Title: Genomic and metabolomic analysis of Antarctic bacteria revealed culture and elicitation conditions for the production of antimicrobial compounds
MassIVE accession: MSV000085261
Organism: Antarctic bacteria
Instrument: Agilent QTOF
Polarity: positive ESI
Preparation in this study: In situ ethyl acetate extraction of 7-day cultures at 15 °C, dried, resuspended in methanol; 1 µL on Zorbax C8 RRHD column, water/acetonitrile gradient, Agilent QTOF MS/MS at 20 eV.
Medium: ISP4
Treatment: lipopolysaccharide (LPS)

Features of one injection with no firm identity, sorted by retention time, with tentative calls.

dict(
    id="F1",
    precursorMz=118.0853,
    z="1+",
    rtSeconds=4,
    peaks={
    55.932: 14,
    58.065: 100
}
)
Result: Composition C5H12NO2+; not identified further. Likely class: Carboxylic acids and derivatives.
Peak formulas, by exact mass: 58.065: C3H8N+ (C2H4O2 lost)

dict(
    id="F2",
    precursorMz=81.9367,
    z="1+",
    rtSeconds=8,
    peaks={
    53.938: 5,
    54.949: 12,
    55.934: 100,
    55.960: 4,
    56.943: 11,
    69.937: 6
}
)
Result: Likely inorganic or metal-containing ion.

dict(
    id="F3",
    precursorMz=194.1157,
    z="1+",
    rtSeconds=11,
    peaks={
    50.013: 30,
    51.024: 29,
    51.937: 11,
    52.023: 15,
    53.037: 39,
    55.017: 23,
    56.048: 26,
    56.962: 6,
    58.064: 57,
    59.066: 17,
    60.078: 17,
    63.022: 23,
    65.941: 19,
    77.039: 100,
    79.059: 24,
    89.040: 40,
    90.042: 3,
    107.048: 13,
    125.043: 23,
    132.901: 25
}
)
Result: C11H16NO2+; most likely C11H15NO2 as [M+H]+. No structure assigned.
Peak formulas, by exact mass: 107.048: C7H7O+ (C4H9NO lost); 89.040: C7H5+ (C4H11NO2 lost); 77.039: C6H5+ (C5H11NO2 lost); 63.022: C5H3+ (C6H13NO2 lost); 58.064: C3H8N+ (C8H8O2 lost); 55.017: C3H3O+ (C8H13NO lost); 53.037: C4H5+ (C7H11NO2 lost); 51.024: C4H3+ (C7H13NO2 lost)

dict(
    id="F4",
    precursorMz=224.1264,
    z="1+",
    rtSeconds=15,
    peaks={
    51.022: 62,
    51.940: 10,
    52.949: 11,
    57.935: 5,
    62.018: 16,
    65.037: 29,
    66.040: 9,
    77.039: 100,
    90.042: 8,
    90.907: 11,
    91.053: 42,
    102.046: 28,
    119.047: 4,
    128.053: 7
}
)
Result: Composition C12H18NO3+; not identified further. A better scan would help confirm this.
Peak formulas, by exact mass: 91.053: C7H7+ (C5H11NO3 lost); 77.039: C6H5+ (C6H13NO3 lost); 65.037: C5H5+ (C7H13NO3 lost); 51.022: C4H3+ (C8H15NO3 lost)

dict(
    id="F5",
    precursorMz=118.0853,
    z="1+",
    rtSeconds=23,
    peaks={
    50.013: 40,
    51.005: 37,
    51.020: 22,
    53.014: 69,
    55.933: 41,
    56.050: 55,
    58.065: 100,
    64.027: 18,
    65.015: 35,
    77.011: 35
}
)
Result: Ion formula probably C5H12NO2+. Some main peaks are unassigned, so the spectrum may be mixed.

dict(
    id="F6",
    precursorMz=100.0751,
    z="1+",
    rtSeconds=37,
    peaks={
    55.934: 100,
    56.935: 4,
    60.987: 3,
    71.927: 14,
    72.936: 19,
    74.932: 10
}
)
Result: Ion formula probably C5H10NO+. Some main peaks are unassigned, so the spectrum may be mixed.

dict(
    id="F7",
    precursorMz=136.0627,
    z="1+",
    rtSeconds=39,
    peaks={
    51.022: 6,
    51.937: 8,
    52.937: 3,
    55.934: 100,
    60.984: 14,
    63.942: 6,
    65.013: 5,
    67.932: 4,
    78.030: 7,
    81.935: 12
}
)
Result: Ion formula probably C5H6N5+. Some main peaks are unassigned, so the spectrum may be mixed.

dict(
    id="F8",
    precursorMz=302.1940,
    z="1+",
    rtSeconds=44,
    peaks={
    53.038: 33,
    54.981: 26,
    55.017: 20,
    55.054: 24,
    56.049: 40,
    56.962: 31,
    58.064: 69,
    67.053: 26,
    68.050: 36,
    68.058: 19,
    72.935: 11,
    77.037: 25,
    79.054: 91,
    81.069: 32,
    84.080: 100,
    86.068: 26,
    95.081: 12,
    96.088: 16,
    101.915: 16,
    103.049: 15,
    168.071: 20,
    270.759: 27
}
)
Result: C15H28NO5+; most likely C15H27NO5 as [M+H]+. No structure assigned.
Peak formulas, by exact mass: 84.080: C5H10N+; 81.069: C6H9+; 79.054: C6H7+; 77.037: C6H5+; 68.050: C4H6N+; 67.053: C5H7+; 58.064: C3H8N+; 56.049: C3H6N+; 55.054: C4H7+; 55.017: C3H3O+; 53.038: C4H5+
Structure candidates for C15H27NO5 [M+H]+, most likely first: CC1(C)CC(OC(=O)CCC(=O)O)CC(C)(C)N1CCO: 0.11; CC1(C)CC(O)CC(C)(C)N1CCOC(=O)CCC(=O)O: 0.04; not listed: 0.85

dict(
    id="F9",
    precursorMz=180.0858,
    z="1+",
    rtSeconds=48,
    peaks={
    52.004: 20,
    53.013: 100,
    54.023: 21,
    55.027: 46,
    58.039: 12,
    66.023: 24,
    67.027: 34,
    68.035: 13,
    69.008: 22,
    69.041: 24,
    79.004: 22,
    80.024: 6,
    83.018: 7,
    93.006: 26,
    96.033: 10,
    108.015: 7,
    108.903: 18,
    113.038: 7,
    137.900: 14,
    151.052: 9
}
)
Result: C7H10N5O+; most likely C7H9N5O as [M+H]+. No structure assigned.
Peak formulas, by exact mass: 80.024: C3H2N3+ (C4H8N2O lost); 69.008: C2HN2O+ (C5H9N3 lost); 67.027: C3H3N2+ (C4H7N3O lost); 55.027: C2H3N2+ (C5H7N3O lost); 53.013: C2HN2+ (C5H9N3O lost)
Structure candidates, most likely first: 7-Ethyl-guanine, CC[n+]1c[nH]c2nc(N)[nH]c(=O)c21 as [M+H]+: 0.11; CN(C)c1nc2nc[nH]c2c(=O)[nH]1 as [M+H]+: 0.10; N2-Ethyl-guanine, CCNc1nc2nc[nH]c2c(=O)[nH]1 as [M+H]+: 0.03; 2-amino-9-ethyl-1,7-dihydropurin-9-ium-6-one, CC[n+]1c[nH]c2c(=O)[nH]c(N)nc21 as [M+H]+: 0.03; not listed: 0.73

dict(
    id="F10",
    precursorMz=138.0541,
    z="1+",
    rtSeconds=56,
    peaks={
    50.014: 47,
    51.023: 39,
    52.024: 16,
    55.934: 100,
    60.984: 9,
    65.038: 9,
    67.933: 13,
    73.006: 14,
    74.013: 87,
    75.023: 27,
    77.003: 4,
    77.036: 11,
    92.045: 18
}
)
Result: Ion formula probably C7H8NO2+.
Peak formulas, by exact mass: 65.038: C5H5+ (C2H3NO2 lost); 51.023: C4H3+ (C3H5NO2 lost)

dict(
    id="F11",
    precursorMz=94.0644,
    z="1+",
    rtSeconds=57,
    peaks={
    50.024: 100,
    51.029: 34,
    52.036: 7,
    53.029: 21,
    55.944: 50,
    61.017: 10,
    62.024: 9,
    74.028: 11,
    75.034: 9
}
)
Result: Composition C6H8N+; not identified further. Some main peaks are unassigned, so the spectrum may be mixed.

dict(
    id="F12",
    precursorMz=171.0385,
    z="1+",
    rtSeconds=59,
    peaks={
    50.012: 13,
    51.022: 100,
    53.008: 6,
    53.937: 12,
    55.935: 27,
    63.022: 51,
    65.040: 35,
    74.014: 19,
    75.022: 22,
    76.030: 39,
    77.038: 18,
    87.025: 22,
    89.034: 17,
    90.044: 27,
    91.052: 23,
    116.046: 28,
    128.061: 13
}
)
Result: Formula candidates: C6H7N2O4+ 0.62. The first would be C6H6N2O4 as [M+H]+. Assuming C6H7N2O4+: assigned ions: 89.034 C2H5N2O2+, 65.040 C5H5+, 63.022 C5H3+, 51.022 C4H3+. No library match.

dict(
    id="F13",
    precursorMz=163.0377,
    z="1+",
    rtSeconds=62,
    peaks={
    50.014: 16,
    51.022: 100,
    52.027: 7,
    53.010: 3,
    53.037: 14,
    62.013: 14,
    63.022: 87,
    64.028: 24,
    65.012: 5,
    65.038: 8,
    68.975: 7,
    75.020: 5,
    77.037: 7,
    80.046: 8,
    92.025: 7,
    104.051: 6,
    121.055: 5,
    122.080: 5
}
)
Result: Ion formula probably C9H7O3+.
Peak formulas, by exact mass: 77.037: C6H5+ (C3H2O3 lost); 65.038: C5H5+ (C4H2O3 lost); 63.022: C5H3+ (C4H4O3 lost); 51.022: C4H3+ (C5H4O3 lost)

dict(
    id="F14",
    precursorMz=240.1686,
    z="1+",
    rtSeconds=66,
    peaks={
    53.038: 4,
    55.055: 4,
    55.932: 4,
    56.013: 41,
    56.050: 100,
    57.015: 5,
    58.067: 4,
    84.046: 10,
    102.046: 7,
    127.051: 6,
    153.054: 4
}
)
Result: Ion formula probably C12H22N3O2+. A better scan would help confirm this.
Peak formulas, by exact mass: 127.051: C5H7N2O2+ (C7H15N lost); 56.050: C3H6N+ (C9H16N2O2 lost); 56.013: C2H2NO+ (C10H20N2O lost); 55.055: C4H7+ (C8H15N3O2 lost); 53.038: C4H5+ (C8H17N3O2 lost)

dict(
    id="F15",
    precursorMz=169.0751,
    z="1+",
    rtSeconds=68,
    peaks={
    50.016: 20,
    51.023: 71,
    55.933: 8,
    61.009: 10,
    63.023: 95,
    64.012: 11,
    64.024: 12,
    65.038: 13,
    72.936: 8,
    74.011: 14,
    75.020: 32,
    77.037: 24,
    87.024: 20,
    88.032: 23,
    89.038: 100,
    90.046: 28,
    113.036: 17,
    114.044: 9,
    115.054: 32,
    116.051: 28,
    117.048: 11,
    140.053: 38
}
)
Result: Tentatively Norharman, c1ccc2c(c1)[nH]c1cnccc12 (C11H8N2, [M+H]+).
Peak formulas, by exact mass: 115.054: C9H7+ (C2H2N2 lost); 89.038: C7H5+ (C4H4N2 lost); 77.037: C6H5+ (C5H4N2 lost); 65.038: C5H5+ (C6H4N2 lost); 63.023: C5H3+ (C6H6N2 lost); 51.023: C4H3+ (C7H6N2 lost)
Structure candidates for C11H8N2 [M+H]+, most likely first: Norharman, c1ccc2c(c1)[nH]c1cnccc12: 0.52; C1=Cc2c[nH]c3cccc(c23)C=N1: 0.04; not listed: 0.44

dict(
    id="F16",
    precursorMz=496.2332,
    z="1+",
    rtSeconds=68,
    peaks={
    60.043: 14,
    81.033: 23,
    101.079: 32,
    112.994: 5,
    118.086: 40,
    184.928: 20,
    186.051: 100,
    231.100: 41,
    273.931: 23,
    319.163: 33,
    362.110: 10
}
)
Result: Small ions: 118.086 C5H12NO2+, 60.043 C2H6NO+. No confident formula. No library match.

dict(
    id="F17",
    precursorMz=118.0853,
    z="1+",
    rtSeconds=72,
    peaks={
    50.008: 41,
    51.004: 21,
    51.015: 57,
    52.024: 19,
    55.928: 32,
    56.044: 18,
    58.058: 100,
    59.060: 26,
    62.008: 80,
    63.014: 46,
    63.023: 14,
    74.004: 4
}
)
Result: Composition C5H12NO2+; not identified further. Some main peaks are unassigned, so the spectrum may be mixed.

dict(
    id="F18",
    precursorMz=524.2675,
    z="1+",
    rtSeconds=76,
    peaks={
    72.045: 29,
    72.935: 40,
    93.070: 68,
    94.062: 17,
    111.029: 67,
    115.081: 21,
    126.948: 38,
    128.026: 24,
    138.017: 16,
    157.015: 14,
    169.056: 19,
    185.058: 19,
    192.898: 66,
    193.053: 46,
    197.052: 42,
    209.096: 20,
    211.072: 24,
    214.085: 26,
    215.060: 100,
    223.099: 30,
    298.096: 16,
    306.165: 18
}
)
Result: Small ions: 93.070 C7H9+, 72.045 C3H6NO+. No confident formula. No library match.

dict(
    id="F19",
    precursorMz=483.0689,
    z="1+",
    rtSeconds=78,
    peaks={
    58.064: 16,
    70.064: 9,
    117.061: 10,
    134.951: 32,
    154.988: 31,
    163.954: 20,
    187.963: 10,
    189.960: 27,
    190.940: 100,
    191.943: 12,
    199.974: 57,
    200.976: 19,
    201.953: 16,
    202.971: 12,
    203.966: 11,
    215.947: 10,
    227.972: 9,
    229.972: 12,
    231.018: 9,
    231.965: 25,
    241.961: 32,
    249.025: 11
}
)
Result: Likely inorganic or metal-containing ion. A better scan would help confirm this.

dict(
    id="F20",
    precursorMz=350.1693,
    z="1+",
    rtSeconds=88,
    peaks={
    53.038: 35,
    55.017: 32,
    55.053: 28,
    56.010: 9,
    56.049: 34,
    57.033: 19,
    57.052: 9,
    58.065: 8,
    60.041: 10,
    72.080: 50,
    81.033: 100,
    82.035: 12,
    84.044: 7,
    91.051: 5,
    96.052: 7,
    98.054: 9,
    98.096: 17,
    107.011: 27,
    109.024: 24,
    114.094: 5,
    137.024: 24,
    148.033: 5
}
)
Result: Small ions: 98.096 C6H12N+, 72.080 C4H10N+, 58.065 C3H8N+, 57.033 C3H5O+, 56.049 C3H6N+, 55.053 C4H7+, 55.017 C3H3O+. Formula candidates: C17H24N3O5+ 0.17. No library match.

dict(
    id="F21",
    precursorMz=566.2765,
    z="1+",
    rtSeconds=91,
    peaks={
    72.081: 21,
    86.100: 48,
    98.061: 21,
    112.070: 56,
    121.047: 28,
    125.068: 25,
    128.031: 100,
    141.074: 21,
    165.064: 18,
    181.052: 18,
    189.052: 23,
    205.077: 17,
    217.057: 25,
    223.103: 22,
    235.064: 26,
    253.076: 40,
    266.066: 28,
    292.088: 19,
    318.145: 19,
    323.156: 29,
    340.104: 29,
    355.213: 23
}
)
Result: Small ions: 98.061 C5H8NO+, 72.081 C4H10N+. No confident formula. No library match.

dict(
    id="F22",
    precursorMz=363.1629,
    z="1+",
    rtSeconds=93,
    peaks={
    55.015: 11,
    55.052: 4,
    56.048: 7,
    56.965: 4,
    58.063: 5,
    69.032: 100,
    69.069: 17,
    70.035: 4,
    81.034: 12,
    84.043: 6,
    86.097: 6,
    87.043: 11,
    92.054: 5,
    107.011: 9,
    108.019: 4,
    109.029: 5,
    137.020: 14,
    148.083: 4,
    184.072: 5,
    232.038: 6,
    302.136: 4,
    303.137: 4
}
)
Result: Small ions: 87.043 C4H7O2+, 86.097 C5H12N+, 69.069 C5H9+. No confident formula. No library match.
